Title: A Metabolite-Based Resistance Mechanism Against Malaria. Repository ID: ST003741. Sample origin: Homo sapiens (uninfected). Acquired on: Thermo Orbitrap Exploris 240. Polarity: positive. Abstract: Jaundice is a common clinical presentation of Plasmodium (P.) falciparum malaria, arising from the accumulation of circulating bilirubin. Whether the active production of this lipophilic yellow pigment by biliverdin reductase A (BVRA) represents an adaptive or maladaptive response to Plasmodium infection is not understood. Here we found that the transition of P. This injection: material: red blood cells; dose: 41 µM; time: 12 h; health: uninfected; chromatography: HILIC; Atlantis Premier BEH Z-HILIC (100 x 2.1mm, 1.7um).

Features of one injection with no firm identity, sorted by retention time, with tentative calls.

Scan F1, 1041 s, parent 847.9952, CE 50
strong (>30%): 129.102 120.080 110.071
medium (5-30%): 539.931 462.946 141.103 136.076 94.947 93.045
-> Low-mass fragments fit 136.076 C8H10NO+, 120.080 C8H10N+, 110.071 C5H8N3+, 93.045 C5H5N2+. Often a marker: 120.080 (phenylalanine immonium), 110.071 (histidine immonium); isomers are possible. Formula: undetermined. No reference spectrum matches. The spectrum may be mixed.

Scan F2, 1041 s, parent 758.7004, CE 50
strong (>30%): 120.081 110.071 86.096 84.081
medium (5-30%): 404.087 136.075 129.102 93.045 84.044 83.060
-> Low-mass fragments fit 136.075 C8H10NO+, 129.102 C6H13N2O+, 120.081 C8H10N+, 110.071 C5H8N3+, 93.045 C5H5N2+, 86.096 C5H12N+, 84.081 C5H10N+, 84.044 C4H6NO+, 83.060 C4H7N2+. Often a marker: 120.081 (phenylalanine immonium), 110.071 (histidine immonium), 86.096 (leucine or isoleucine immonium); isomers are possible. Formula: undetermined. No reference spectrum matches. The spectrum may be mixed.

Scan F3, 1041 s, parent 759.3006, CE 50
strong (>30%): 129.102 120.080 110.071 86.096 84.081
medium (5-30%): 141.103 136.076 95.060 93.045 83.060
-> Low-mass fragments fit 136.076 C8H10NO+, 129.102 C6H13N2O+, 120.080 C8H10N+, 110.071 C5H8N3+, 95.060 C5H7N2+, 93.045 C5H5N2+, 86.096 C5H12N+, 84.081 C5H10N+, 83.060 C4H7N2+. Often a marker: 120.080 (phenylalanine immonium), 110.071 (histidine immonium), 86.096 (leucine or isoleucine immonium); isomers are possible. Ranked ion formulas (unconfirmed): C43H43N4O9+ (score 0.10, explains 88%). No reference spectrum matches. The spectrum may be mixed.

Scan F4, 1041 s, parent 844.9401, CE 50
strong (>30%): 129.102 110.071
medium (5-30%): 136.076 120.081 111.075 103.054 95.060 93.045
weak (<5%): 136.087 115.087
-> Low-mass fragments fit 136.076 C8H10NO+, 129.102 C6H13N2O+, 120.081 C8H10N+, 110.071 C5H8N3+, 103.054 C8H7+, 95.060 C5H7N2+, 93.045 C5H5N2+. Often a marker: 120.081 (phenylalanine immonium), 110.071 (histidine immonium); isomers are possible. Formula: undetermined. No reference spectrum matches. The spectrum may be mixed.

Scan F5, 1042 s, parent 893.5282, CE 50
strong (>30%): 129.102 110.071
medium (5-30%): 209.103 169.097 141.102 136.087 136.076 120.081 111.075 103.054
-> Low-mass fragments fit 169.097 C8H13N2O2+, 141.102 C7H13N2O+, 136.076 C8H10NO+, 129.102 C6H13N2O+, 120.081 C8H10N+, 110.071 C5H8N3+, 103.054 C8H7+. Often a marker: 120.081 (phenylalanine immonium), 110.071 (histidine immonium); isomers are possible. Formula: undetermined. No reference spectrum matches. The spectrum may be mixed.

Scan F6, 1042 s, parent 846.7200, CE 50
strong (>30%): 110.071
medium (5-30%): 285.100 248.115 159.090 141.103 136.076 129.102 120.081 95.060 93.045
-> Low-mass fragments fit 136.076 C8H10NO+, 129.102 C6H13N2O+, 120.081 C8H10N+, 110.071 C5H8N3+, 95.060 C5H7N2+, 93.045 C5H5N2+. Often a marker: 120.081 (phenylalanine immonium), 110.071 (histidine immonium); isomers are possible. Formula: undetermined. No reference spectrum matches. The spectrum may be mixed.

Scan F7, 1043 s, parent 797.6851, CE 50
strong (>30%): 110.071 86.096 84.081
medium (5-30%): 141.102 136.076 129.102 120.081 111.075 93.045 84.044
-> Low-mass fragments fit 141.102 C7H13N2O+, 136.076 C8H10NO+, 129.102 C6H13N2O+, 120.081 C8H10N+, 110.071 C5H8N3+, 93.045 C5H5N2+, 86.096 C5H12N+, 84.081 C5H10N+, 84.044 C4H6NO+. Often a marker: 120.081 (phenylalanine immonium), 110.071 (histidine immonium), 86.096 (leucine or isoleucine immonium); isomers are possible. Formula: undetermined. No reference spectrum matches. The spectrum may be mixed.

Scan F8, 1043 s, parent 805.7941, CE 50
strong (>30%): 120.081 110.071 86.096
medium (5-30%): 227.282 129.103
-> Low-mass fragments fit 110.071 C5H8N3+, 86.096 C5H12N+. Often a marker: 110.071 (histidine immonium), 86.096 (leucine or isoleucine immonium); isomers are possible. Formula: undetermined. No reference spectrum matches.

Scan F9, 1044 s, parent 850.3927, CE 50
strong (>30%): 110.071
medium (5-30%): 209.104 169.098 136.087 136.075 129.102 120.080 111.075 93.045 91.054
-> Low-mass fragments fit 136.087 C7H10N3+, 136.075 C8H10NO+, 129.102 C6H13N2O+, 120.080 C8H10N+, 110.071 C5H8N3+, 93.045 C5H5N2+, 91.054 C7H7+. Often a marker: 120.080 (phenylalanine immonium), 110.071 (histidine immonium); isomers are possible. Formula: undetermined. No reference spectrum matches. The spectrum may be mixed.

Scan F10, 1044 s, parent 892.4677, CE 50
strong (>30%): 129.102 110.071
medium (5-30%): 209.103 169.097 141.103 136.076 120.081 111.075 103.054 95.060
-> Low-mass fragments fit 169.097 C8H13N2O2+, 136.076 C8H10NO+, 129.102 C6H13N2O+, 120.081 C8H10N+, 110.071 C5H8N3+, 103.054 C8H7+, 95.060 C5H7N2+. Often a marker: 120.081 (phenylalanine immonium), 110.071 (histidine immonium); isomers are possible. Formula: undetermined. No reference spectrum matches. The spectrum may be mixed.

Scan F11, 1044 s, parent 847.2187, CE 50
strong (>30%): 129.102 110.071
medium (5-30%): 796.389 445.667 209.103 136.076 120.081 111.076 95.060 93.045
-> Low-mass fragments fit 129.102 C6H13N2O+, 120.081 C8H10N+, 110.071 C5H8N3+, 95.060 C5H7N2+, 93.045 C5H5N2+. Often a marker: 120.081 (phenylalanine immonium), 110.071 (histidine immonium); isomers are possible. Formula: undetermined. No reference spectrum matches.

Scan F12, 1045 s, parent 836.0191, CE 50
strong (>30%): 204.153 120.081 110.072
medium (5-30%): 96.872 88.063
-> Low-mass fragments fit 120.081 C8H10N+, 110.072 C5H8N3+. Often a marker: 120.081 (phenylalanine immonium), 110.072 (histidine immonium); isomers are possible. Formula: undetermined. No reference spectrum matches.

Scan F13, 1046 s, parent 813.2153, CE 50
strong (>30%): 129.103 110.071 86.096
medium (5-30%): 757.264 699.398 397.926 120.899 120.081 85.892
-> Low-mass fragments fit 110.071 C5H8N3+, 86.096 C5H12N+. Often a marker: 110.071 (histidine immonium), 86.096 (leucine or isoleucine immonium); isomers are possible. Formula: undetermined. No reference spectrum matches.

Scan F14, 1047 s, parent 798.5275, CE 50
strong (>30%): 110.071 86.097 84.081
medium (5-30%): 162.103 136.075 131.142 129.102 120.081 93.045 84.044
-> Low-mass fragments fit 136.075 C8H10NO+, 129.102 C6H13N2O+, 120.081 C8H10N+, 110.071 C5H8N3+, 93.045 C5H5N2+, 86.097 C5H12N+, 84.081 C5H10N+, 84.044 C4H6NO+. Often a marker: 120.081 (phenylalanine immonium), 110.071 (histidine immonium), 86.097 (leucine or isoleucine immonium); isomers are possible. Formula: undetermined. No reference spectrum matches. The spectrum may be mixed.

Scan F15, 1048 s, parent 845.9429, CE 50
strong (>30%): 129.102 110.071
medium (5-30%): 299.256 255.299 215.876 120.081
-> Low-mass fragments fit 129.102 C6H13N2O+, 120.081 C8H10N+, 110.071 C5H8N3+. Often a marker: 120.081 (phenylalanine immonium), 110.071 (histidine immonium); isomers are possible. Formula: undetermined. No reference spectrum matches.
